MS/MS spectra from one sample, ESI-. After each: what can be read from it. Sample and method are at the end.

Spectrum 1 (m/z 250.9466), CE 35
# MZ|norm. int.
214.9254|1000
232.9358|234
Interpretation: Likely inorganic or metal-containing ion. Confidence 0.80. Retention 935 s.

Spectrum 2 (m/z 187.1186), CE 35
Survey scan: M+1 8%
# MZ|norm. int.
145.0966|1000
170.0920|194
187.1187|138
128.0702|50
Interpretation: [M-H]- of C7H16N4O2; best candidate, uncertain: Homoarginine, N=C(N)NCCCCC(N)C(=O)O. Much of the strong signal is not assigned to this ion. Retention 830 s.

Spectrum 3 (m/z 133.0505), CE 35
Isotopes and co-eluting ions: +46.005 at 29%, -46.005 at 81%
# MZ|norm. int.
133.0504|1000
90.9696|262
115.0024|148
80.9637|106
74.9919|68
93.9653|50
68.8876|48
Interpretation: Tentative composition C5H9O4-. A better scan would help confirm this. Retention 914 s.

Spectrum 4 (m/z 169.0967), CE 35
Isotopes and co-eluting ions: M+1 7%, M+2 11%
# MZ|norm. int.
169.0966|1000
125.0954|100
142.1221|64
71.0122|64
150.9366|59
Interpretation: Tentative composition C8H13N2O2-. A better scan would help confirm this. Retention 908 s.

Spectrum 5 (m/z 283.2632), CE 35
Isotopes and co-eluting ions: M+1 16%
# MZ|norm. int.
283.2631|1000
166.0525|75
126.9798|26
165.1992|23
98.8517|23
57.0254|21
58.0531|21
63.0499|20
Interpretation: Tentative composition C18H35O2-. Retention 925 s.

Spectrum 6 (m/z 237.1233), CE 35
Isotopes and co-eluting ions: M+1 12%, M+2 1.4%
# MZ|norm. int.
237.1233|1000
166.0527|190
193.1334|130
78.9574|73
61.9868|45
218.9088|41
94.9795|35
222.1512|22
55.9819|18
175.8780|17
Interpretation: Tentative composition C12H17N2O3-. A better scan would help confirm this. Retention 855 s.

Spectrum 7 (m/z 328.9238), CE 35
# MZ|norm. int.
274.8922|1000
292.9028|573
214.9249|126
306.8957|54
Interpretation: Likely inorganic or metal-containing ion. Confidence 0.80. Retention 897 s.

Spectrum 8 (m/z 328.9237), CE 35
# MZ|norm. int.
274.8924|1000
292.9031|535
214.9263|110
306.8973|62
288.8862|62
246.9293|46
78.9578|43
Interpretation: Likely inorganic or metal-containing ion. Confidence 0.80. Retention 847 s.

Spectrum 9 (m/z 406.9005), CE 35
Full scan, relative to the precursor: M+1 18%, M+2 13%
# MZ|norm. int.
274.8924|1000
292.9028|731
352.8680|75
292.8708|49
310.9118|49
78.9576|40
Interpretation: Likely inorganic or metal-containing ion. Confidence 0.80. Retention 921 s.

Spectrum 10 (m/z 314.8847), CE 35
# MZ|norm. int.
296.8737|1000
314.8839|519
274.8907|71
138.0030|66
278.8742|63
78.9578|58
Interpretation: Likely inorganic or metal-containing ion. A better scan would help confirm this. Confidence 0.78. Retention 936 s.

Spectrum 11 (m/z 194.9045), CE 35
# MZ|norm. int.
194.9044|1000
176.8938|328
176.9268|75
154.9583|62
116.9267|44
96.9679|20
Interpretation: Likely inorganic or metal-containing ion. Confidence 0.80. Retention 880 s.

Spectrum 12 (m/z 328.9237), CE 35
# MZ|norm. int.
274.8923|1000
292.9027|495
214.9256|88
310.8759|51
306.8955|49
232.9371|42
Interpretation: Likely inorganic or metal-containing ion. Confidence 0.80. Retention 872 s.

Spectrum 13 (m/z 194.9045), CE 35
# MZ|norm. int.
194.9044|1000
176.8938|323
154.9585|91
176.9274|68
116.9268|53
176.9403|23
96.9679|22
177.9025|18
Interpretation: Likely inorganic or metal-containing ion. Confidence 0.80. Retention 935 s.

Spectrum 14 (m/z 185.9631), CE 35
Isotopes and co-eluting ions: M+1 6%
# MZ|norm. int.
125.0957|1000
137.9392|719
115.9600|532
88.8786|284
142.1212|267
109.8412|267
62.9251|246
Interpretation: Likely inorganic or metal-containing ion. A better scan would help confirm this. Confidence 0.78. Retention 844 s.

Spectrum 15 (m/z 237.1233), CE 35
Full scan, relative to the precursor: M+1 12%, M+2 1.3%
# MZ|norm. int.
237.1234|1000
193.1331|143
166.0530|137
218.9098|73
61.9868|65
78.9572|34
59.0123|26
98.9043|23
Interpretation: Tentative composition C12H17N2O3-. A better scan would help confirm this. Retention 928 s.

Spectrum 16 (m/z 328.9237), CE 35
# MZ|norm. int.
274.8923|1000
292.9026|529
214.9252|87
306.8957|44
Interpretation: Likely inorganic or metal-containing ion. Confidence 0.80. Retention 921 s.

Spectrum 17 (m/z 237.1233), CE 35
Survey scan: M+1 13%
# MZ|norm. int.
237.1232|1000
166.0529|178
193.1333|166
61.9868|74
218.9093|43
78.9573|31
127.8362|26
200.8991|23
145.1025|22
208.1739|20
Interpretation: Tentative composition C12H17N2O3-. A better scan would help confirm this. Retention 904 s.

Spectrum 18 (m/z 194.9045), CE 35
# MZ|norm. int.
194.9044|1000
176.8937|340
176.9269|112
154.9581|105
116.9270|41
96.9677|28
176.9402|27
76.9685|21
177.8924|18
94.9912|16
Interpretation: Likely inorganic or metal-containing ion. Confidence 0.80. Retention 908 s.

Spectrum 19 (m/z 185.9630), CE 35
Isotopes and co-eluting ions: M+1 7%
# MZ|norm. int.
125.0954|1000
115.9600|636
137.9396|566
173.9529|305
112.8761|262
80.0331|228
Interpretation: Likely inorganic or metal-containing ion. A better scan would help confirm this. Confidence 0.78. Retention 904 s.

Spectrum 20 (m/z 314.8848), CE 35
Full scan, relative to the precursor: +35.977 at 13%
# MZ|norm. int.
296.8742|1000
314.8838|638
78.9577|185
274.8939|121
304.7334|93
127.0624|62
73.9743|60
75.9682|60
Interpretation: Likely inorganic or metal-containing ion. A better scan would help confirm this. Confidence 0.78. Retention 883 s.

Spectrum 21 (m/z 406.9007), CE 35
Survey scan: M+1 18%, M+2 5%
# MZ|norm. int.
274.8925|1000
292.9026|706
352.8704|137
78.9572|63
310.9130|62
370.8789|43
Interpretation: Likely inorganic or metal-containing ion. Confidence 0.80. Retention 840 s.

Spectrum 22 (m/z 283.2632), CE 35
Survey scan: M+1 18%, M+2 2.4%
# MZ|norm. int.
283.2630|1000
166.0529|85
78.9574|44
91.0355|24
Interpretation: Tentative composition C18H35O2-. Retention 893 s.

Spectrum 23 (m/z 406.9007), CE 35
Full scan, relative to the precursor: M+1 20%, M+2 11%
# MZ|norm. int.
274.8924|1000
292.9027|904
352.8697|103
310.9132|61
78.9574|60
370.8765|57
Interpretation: Likely inorganic or metal-containing ion. Confidence 0.80. Retention 865 s.

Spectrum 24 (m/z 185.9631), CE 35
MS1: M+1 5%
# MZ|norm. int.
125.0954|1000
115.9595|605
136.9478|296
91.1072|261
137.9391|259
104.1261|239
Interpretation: Likely inorganic or metal-containing ion. Confidence 0.80. Retention 932 s.

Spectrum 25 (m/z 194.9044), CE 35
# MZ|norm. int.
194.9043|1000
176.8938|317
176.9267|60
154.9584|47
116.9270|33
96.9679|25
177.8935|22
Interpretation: Likely inorganic or metal-containing ion. Confidence 0.80. Retention 854 s.

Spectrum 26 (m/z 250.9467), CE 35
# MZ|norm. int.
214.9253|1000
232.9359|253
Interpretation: Likely inorganic or metal-containing ion. Confidence 0.80. Retention 911 s.

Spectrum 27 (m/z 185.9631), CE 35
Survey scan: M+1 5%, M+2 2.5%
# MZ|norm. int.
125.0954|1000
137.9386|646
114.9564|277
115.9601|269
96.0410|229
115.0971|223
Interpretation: Likely inorganic or metal-containing ion. Confidence 0.80. Retention 876 s.

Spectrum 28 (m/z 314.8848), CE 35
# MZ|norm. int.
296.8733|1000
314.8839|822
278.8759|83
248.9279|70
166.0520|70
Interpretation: Likely inorganic or metal-containing ion. A better scan would help confirm this. Confidence 0.78. Retention 911 s.

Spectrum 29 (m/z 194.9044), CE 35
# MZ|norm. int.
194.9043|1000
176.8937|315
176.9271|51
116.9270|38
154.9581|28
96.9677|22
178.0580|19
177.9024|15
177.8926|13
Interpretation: Likely inorganic or metal-containing ion. Confidence 0.80. Retention 830 s.

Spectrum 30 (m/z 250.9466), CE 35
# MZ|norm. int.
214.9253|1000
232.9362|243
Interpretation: Likely inorganic or metal-containing ion. Confidence 0.80. Retention 886 s.

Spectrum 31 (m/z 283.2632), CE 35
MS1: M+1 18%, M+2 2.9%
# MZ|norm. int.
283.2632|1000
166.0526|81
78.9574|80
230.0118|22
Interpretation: Composition C18H35O2-; not identified further. Retention 865 s.

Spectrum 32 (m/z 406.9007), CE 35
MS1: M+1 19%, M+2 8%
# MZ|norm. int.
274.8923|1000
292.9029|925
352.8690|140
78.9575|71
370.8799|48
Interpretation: Likely inorganic or metal-containing ion. Confidence 0.80. Retention 893 s.

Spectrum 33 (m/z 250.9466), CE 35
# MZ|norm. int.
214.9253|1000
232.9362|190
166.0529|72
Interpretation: Likely inorganic or metal-containing ion. Confidence 0.80. Retention 862 s.

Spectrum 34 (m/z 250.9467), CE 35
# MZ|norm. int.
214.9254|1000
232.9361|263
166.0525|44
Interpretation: Likely inorganic or metal-containing ion. Confidence 0.80. Retention 837 s.

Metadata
Species: Mus musculus
Acquired on: Thermo Q Exactive Orbitrap
Sample: time: embryonic day 15; health: normal pregnancy (euglycemic); treatment: 13C-glucose infusion of dam for 3 hours; genotype: wild type dam; material: fetal brain
Study: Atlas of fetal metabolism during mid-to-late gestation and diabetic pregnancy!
